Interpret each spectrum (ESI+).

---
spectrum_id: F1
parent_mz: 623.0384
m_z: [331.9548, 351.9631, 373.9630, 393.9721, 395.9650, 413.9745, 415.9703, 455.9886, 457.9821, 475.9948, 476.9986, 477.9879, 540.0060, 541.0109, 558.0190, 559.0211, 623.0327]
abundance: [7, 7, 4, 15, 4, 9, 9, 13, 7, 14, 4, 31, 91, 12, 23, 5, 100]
Reads as inorganic or metal-containing ion. A better scan would help confirm this. Confidence 0.78. Retention time: 1 s.

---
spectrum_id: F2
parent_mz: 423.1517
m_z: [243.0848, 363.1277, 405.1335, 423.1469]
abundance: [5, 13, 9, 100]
Composition C15H28NaO12+; not identified further. A better scan would help confirm this. Retention time: 18 s.

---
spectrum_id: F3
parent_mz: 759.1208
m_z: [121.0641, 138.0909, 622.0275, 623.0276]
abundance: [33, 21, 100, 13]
Small ions: 138.0909 C8H12NO+, 121.0641 C8H9O+. Retention time: 21 s.

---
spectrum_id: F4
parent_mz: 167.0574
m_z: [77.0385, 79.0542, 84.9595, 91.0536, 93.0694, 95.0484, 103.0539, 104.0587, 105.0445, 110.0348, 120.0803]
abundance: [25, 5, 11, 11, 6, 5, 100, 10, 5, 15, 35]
Composition C6H7N4O2+; not identified further. Some main peaks are unassigned, so the spectrum may be mixed. Retention time: 29 s.

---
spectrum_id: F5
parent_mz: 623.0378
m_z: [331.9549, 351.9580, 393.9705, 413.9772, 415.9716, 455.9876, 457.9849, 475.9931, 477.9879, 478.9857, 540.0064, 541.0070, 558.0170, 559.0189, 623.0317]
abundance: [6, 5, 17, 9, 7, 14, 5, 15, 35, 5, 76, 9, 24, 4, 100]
Reads as inorganic or metal-containing ion. A better scan would help confirm this. Confidence 0.78. Retention time: 36 s.

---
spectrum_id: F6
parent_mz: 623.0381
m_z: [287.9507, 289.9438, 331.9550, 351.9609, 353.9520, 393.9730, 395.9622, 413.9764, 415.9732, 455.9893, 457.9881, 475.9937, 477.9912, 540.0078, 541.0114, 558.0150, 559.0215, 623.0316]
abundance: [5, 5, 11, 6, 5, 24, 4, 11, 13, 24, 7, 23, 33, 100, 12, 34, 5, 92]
Reads as inorganic or metal-containing ion. A better scan would help confirm this. Confidence 0.78. Retention time: 69 s.

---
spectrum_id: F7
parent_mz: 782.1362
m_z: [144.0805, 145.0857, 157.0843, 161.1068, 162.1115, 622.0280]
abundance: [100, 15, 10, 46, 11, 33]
Small ions: 161.1068 C10H13N2+, 144.0805 C10H10N+. Retention time: 76 s.

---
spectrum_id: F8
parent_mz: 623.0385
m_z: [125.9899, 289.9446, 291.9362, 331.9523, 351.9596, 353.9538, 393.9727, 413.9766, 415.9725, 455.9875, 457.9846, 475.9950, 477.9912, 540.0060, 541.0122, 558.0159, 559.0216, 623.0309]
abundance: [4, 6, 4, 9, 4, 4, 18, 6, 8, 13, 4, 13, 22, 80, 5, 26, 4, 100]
Reads as inorganic or metal-containing ion. A better scan would help confirm this. Confidence 0.78. Retention time: 101 s.

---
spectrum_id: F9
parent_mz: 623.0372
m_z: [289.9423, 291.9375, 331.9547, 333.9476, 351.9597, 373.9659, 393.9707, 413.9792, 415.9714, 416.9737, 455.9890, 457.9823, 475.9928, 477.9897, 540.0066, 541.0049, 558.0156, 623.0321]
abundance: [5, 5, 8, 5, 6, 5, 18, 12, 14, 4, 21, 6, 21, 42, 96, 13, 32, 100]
Reads as inorganic or metal-containing ion. A better scan would help confirm this. Confidence 0.78. Retention time: 132 s.

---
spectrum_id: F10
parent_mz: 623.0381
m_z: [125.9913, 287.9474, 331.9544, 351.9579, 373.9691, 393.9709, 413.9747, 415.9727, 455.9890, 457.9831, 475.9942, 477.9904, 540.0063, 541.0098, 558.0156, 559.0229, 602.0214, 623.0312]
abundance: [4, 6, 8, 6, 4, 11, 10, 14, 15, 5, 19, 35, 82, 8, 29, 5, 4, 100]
Reads as inorganic or metal-containing ion. A better scan would help confirm this. Confidence 0.78. Retention time: 163 s.

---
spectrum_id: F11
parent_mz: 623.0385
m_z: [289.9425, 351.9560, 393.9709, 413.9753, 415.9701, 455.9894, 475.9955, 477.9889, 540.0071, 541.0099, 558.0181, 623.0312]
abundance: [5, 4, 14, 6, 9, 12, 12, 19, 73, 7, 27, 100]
Reads as inorganic or metal-containing ion. A better scan would help confirm this. Confidence 0.78. Retention time: 192 s.

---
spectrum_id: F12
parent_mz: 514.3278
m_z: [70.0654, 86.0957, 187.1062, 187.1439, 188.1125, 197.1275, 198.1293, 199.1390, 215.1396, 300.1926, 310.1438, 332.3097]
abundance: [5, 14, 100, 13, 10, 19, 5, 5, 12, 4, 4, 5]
Tentative composition C24H44N5O7+. Confidence 0.67. Retention time: 195 s.
Assigned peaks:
- m/z 70.0654 C4H8N+
- m/z 86.0957 C5H12N+
- m/z 187.1439 C9H19N2O2+
- m/z 197.1275 C10H17N2O2+

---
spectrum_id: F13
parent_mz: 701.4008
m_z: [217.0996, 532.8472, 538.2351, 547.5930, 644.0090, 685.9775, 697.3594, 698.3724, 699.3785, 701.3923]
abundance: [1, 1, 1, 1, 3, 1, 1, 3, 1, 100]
Composition C30H62NaO16+; not identified further. This ion alone may not settle the call. Retention time: 212 s.

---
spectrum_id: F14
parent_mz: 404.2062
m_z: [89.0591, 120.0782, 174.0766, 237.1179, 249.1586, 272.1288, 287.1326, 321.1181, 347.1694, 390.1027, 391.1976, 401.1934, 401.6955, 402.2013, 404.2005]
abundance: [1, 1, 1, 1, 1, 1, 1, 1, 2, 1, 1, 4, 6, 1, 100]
Small ions: 174.0766 C8H8N5+, 89.0591 C4H9O2+. Commonly read as 89.0591 (polyethylene glycol unit), though other structures fit. Retention time: 215 s.

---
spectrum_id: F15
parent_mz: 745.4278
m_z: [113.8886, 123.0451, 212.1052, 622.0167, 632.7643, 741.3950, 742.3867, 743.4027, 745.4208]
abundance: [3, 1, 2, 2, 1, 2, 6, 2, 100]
Tentative composition C32H66NaO17+. This ion alone may not settle the call. Retention time: 216 s.

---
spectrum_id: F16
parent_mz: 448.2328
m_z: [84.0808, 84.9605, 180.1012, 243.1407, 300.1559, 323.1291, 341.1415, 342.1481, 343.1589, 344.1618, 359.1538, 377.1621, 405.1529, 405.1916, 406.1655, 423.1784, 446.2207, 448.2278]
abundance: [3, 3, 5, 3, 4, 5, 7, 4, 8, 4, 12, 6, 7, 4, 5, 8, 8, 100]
Small ions: 84.0808 C5H10N+. Commonly read as 84.0808 (lysine or pipecolate immonium), though other structures fit. Retention time: 223 s.

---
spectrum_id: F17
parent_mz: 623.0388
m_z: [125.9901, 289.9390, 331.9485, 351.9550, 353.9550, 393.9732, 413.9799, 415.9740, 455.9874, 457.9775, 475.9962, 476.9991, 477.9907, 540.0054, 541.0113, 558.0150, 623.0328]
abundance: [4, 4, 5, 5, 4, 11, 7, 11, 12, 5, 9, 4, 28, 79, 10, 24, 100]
Reads as inorganic or metal-containing ion. A better scan would help confirm this. Confidence 0.78. Retention time: 224 s.

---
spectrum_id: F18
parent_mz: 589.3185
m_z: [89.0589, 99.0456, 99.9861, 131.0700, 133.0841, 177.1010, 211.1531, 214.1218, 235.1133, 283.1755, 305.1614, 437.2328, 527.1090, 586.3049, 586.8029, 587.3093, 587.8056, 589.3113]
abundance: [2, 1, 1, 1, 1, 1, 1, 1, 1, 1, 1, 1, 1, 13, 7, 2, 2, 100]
Small ions: 131.0700 C6H11O3+, 89.0589 C4H9O2+. Retention time: 227 s.

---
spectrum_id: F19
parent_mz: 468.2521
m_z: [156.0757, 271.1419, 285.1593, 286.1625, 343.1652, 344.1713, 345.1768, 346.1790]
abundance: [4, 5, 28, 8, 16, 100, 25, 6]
Tentative composition C26H34N3O5+. Possibly formed in the source. Confidence 0.86. Retention time: 232 s.
Assigned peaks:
- m/z 156.0757 C6H10N3O2+
- m/z 285.1593 C17H21N2O2+
- m/z 343.1652 C19H23N2O4+
- m/z 344.1713 C19H24N2O4+•

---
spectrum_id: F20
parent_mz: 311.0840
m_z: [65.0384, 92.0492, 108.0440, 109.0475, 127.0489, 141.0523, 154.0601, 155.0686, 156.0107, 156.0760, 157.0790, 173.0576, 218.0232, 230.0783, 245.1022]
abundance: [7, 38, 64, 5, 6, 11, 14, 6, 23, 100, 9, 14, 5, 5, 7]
[M+H]+ of C12H14N4O4S, probably Sulfadimethoxine, COc1cc(NS(=O)(=O)c2ccc(N)cc2)nc(OC)n1. Class: Benzene and substituted derivatives. Confidence 0.78. Retention time: 233 s.
Assigned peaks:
- m/z 65.0384 C5H5+
- m/z 92.0492 C6H6N+ from *c1ccc(N)cc1
- m/z 108.0440 C6H6NO+
- m/z 127.0489 C5H7N2O2+
- m/z 141.0523 C5H7N3O2+•
- m/z 154.0601 C6H8N3O2+ from *Nc1cc(OC)nc(OC)n1
- m/z 156.0107 C6H6NO2S+ from *S(=O)(=O)c1ccc(N)cc1
- m/z 156.0760 C6H10N3O2+ from *Nc1cc(OC)nc(OC)n1
- m/z 173.0576 C9H7N3O+•
- m/z 218.0232 C6H8N3O4S+ from *S(=O)(=O)Nc1cc(OC)nc(OC)n1
- m/z 245.1022 C12H13N4O2+ (H2O2S lost)
Possible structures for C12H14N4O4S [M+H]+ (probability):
- Sulfadimethoxine, COc1cc(NS(=O)(=O)c2ccc(N)cc2)nc(OC)n1 (78%)
- sulphamoprine, COc1cc(OC)nc(NS(=O)(=O)c2ccc(N)cc2)n1 (9%)
- Sulfadoxine, COc1ncnc(NS(=O)(=O)c2ccc(N)cc2)c1OC (5%)
- none of these (8%)

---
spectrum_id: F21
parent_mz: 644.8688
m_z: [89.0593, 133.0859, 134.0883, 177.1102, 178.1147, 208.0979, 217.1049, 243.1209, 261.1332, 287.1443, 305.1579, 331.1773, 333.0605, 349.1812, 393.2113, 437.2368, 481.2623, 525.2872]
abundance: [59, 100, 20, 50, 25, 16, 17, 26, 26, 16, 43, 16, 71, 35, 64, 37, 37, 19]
Small ions: 133.0859 C6H13O3+, 89.0593 C4H9O2+. Commonly read as 133.0859 (polyethylene glycol unit), 89.0593 (polyethylene glycol unit), though other structures fit. Retention time: 233 s.

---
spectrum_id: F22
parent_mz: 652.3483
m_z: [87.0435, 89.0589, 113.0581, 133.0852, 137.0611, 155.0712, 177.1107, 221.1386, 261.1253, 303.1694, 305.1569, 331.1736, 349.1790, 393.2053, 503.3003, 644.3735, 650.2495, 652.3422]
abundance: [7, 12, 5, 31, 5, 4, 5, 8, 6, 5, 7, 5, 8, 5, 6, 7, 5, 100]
Small ions: 133.0852 C6H13O3+, 89.0589 C4H9O2+, 87.0435 C4H7O2+. Commonly read as 133.0852 (polyethylene glycol unit), 89.0589 (polyethylene glycol unit), though other structures fit. Retention time: 234 s.

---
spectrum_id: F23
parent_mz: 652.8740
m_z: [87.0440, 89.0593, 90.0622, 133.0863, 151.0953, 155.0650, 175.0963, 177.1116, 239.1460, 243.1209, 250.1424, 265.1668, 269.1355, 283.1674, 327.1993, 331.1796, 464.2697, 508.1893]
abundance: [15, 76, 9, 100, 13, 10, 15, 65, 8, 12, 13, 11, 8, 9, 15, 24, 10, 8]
Small ions: 89.0593 C4H9O2+, 87.0440 C4H7O2+. Commonly read as 89.0593 (polyethylene glycol unit), though other structures fit. Retention time: 235 s.

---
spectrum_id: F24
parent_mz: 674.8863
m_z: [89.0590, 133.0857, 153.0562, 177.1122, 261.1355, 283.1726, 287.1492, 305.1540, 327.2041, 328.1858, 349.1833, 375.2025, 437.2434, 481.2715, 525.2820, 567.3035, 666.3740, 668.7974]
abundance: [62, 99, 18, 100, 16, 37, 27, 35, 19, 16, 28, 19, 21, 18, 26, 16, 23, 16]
Small ions: 133.0857 C6H13O3+, 89.0590 C4H9O2+. Commonly read as 133.0857 (polyethylene glycol unit), 89.0590 (polyethylene glycol unit), though other structures fit. Retention time: 236 s.

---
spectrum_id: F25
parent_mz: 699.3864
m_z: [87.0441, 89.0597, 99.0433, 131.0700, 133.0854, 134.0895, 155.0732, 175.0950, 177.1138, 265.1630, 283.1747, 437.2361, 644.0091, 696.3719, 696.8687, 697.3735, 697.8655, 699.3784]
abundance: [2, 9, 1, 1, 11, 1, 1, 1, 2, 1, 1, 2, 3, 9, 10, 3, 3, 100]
Small ions: 133.0854 C6H13O3+, 131.0700 C6H11O3+, 89.0597 C4H9O2+, 87.0441 C4H7O2+. Commonly read as 133.0854 (polyethylene glycol unit), 89.0597 (polyethylene glycol unit), though other structures fit. Retention time: 238 s.

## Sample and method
Sample origin: Homo sapiens
Instrument: maXis
Preparation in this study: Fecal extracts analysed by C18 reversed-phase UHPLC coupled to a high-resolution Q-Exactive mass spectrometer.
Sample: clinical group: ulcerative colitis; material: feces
Study: IBD Severity Part 2 Human Samples
Accession: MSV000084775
